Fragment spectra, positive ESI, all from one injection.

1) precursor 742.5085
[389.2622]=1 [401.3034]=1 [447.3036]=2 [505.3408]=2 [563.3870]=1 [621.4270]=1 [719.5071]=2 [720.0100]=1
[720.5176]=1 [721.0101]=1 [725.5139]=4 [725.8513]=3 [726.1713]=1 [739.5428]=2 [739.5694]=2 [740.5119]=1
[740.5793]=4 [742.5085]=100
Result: Unknown. It comes off at 9.5 min.

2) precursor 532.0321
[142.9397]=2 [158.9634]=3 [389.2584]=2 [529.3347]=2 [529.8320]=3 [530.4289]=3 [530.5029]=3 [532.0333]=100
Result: Reads as inorganic or metal-containing ion. This scan alone may not settle the call. It comes off at 9.7 min.

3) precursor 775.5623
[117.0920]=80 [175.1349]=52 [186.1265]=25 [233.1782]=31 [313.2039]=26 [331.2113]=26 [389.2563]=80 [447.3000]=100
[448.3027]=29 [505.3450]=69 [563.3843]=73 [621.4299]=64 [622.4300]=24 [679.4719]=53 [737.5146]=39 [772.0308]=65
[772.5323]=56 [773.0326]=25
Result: Small ions: 117.0920 C6H13O2+. It comes off at 9.6 min.

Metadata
Source: Homo sapiens
Acquired on: impact
Sample metadata: extract: methanol-water (1:1); clinical group: healthy; material: feces; method: C18 reverse phase, positive ESI, Bruker Maxis Impact
Dataset: SEED Grants - - Fecal
